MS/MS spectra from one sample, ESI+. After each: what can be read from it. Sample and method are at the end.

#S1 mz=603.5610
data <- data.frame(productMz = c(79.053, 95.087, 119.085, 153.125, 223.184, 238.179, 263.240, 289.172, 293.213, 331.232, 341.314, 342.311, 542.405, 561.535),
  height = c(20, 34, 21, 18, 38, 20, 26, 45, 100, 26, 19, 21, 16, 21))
Fragments with one fitting formula: 119.085 C9H11+. No confident formula. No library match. Observed at 463 s.

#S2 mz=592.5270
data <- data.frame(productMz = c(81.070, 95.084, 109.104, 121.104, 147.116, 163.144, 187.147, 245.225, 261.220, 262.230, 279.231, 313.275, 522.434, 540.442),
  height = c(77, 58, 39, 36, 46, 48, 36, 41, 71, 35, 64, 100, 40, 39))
Fragments with one fitting formula: 163.144 C7H19N2O2+, 81.070 C6H9+. No confident formula. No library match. Observed at 463 s.

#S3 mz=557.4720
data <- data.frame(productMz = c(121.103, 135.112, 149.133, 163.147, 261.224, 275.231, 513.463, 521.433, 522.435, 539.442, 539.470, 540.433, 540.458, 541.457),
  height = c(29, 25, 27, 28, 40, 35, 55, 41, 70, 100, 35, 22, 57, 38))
Neutral losses: H2O + NH3 to 522.435. Fragments with one fitting formula: 149.133 C11H17+. No confident formula. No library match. Observed at 462 s.

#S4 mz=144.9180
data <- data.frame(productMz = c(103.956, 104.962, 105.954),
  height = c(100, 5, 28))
Reads as inorganic or metal-containing ion. Observed at 467 s.

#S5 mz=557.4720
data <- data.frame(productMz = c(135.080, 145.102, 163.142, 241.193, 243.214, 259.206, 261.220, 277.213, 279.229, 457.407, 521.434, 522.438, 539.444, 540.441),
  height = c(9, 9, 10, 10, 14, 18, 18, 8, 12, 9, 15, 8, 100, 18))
Fragments with one fitting formula: 145.102 C11H13+. No confident formula. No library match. Observed at 464 s.

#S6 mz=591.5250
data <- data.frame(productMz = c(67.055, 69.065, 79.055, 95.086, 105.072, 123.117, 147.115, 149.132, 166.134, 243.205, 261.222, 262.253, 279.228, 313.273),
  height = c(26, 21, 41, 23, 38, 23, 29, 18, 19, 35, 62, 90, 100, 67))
Fragments with one fitting formula: 166.134 C9H16N3+, 149.132 C11H17+, 123.117 C9H15+, 95.086 C7H11+, 67.055 C5H7+. No confident formula. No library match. Observed at 454 s.

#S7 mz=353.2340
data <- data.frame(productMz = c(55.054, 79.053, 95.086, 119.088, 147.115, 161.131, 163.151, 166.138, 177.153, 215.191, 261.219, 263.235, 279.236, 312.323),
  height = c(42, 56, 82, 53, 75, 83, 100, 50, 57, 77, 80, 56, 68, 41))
Tentative composition C20H33O5+. This scan alone may not settle the call. Much of the strong signal is not assigned to this ion. Observed at 459 s.

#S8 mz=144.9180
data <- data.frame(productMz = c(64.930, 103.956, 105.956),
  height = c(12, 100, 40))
Reads as inorganic or metal-containing ion. Observed at 466 s.

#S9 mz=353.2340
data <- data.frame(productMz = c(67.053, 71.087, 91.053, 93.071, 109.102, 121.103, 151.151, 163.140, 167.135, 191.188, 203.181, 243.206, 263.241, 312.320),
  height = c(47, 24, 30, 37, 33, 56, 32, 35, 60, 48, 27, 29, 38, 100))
Tentative composition C20H33O5+. This scan alone may not settle the call. Much of the strong signal is not assigned to this ion. Observed at 460 s.

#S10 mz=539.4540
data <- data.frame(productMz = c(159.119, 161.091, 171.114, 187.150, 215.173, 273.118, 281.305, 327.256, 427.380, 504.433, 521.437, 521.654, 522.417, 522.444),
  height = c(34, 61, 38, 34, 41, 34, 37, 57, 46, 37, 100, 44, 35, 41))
Fragments with one fitting formula: 171.114 C8H15N2O2+. No confident formula. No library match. Observed at 466 s.

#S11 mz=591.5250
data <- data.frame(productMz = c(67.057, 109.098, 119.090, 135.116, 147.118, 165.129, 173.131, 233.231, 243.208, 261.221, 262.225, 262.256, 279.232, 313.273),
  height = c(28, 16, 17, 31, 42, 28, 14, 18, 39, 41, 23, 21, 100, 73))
Fragments with one fitting formula: 147.118 C11H15+, 135.116 C10H15+. No confident formula. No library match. Observed at 456 s.

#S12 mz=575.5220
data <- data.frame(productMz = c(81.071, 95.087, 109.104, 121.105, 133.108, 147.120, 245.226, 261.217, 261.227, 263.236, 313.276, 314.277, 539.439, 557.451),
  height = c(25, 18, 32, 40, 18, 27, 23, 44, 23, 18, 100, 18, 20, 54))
Fragments with one fitting formula: 81.071 C6H9+. No confident formula. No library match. Observed at 463 s.

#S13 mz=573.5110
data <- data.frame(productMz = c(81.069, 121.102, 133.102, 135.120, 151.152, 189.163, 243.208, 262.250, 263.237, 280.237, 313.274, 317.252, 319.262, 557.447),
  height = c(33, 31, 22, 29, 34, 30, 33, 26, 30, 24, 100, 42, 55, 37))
Fragments with one fitting formula: 133.102 C10H13+, 81.069 C6H9+. No confident formula. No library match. Observed at 461 s.

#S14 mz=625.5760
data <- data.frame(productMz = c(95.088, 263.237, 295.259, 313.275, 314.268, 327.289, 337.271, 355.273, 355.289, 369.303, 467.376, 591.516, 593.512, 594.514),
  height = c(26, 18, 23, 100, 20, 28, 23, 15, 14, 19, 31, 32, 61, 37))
Tentative composition C39H77O5+. Observed at 461 s.

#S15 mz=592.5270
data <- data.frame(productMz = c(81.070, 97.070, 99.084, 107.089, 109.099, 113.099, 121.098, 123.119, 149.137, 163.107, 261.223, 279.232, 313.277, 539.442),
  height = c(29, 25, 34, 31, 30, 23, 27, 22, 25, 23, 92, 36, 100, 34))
Fragments with one fitting formula: 81.070 C6H9+. No confident formula. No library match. Observed at 462 s.

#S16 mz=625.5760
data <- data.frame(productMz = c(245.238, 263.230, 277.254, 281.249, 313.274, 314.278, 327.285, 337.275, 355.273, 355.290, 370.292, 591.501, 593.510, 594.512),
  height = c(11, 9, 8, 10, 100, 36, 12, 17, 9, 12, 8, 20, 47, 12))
Tentative composition C39H77O5+. Observed at 462 s.

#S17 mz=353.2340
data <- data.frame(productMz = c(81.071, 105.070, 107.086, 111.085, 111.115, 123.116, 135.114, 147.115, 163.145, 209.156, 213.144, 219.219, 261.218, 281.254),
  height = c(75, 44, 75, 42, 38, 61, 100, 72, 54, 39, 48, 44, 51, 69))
Tentative composition C20H33O5+. This scan alone may not settle the call. Much of the strong signal is not assigned to this ion. Observed at 458 s.

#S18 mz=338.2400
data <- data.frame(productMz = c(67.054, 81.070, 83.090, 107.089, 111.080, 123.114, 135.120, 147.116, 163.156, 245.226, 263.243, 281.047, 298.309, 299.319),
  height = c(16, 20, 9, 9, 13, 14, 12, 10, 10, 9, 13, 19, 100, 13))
Fragments with one fitting formula: 163.156 C6H19N4O+, 81.070 C6H9+, 67.054 C5H7+. No confident formula. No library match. Observed at 466 s.

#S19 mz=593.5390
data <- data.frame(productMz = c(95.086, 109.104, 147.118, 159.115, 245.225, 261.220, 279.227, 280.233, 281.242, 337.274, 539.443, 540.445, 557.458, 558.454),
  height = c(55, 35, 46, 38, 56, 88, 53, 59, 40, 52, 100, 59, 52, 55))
Fragments with one fitting formula: 147.118 C11H15+, 95.086 C7H11+. No confident formula. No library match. Observed at 465 s.

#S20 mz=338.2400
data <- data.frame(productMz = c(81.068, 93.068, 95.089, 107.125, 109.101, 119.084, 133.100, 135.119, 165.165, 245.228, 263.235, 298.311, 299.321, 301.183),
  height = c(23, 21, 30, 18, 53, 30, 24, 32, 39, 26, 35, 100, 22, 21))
Fragments with one fitting formula: 109.101 C8H13+. No confident formula. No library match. Observed at 466 s.

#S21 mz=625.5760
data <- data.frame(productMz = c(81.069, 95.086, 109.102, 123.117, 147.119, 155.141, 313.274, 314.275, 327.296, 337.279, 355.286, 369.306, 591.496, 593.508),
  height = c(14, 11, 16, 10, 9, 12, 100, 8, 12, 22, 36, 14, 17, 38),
  assignment = c("C6H9+", "C7H11+", "C8H13+", "C9H15+", NA, NA, "C19H37O3+", NA, NA, NA, "C21H39O4+", NA, NA, NA))
Tentative composition C39H77O5+. Observed at 463 s.

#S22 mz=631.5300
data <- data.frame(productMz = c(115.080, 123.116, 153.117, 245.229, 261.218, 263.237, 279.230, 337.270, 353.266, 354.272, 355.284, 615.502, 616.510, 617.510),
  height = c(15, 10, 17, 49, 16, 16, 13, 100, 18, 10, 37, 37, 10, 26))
The ion is C40H71O5+. Observed at 453 s.

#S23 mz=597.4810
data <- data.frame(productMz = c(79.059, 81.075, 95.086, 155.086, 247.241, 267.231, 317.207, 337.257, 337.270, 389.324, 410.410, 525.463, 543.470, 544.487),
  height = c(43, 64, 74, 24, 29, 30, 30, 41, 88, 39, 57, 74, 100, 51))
Fragments with one fitting formula: 155.086 C12H11+, 95.086 C7H11+. No confident formula. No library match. Observed at 464 s.

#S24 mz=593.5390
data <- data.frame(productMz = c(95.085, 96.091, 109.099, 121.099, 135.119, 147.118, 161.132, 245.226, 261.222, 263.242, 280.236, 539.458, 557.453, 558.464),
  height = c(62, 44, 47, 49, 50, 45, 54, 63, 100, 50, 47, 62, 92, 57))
Fragments with one fitting formula: 147.118 C11H15+, 95.085 C7H11+. No confident formula. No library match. Observed at 465 s.

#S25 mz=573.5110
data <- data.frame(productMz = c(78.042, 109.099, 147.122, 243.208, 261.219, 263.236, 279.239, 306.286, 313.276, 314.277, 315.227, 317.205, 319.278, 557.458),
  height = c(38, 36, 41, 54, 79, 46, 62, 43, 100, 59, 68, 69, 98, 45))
No confident formula. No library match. Observed at 460 s.

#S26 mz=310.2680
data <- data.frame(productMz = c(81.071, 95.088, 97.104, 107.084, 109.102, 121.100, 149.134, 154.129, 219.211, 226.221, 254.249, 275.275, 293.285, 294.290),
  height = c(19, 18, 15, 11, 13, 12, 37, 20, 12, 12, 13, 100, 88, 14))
Fragments with one fitting formula: 81.071 C6H9+. No confident formula. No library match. Observed at 454 s.

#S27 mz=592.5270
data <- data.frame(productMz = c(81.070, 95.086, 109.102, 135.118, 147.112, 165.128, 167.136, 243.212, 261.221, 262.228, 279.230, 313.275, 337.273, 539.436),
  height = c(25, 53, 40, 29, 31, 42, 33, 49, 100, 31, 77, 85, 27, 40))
Fragments with one fitting formula: 165.128 C11H17O+, 135.118 C10H15+, 109.102 C8H13+, 95.086 C7H11+, 81.070 C6H9+. No confident formula. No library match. Observed at 461 s.

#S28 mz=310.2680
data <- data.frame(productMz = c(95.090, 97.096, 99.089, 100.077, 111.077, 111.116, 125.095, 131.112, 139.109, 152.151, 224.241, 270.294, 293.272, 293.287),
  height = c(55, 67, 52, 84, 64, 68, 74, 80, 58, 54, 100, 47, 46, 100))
No confident formula. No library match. Observed at 455 s.

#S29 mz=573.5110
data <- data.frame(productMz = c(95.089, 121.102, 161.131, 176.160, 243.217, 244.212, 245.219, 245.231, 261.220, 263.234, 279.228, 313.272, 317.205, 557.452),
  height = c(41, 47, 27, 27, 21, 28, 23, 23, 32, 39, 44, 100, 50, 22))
Fragments with one fitting formula: 121.102 C9H13+. No confident formula. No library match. Observed at 458 s.

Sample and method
Source: Lecanicillium psalliotae
Mass spectrometer: Xevo TQ MS
Sample metadata: strain: H35; medium: white rice
Project: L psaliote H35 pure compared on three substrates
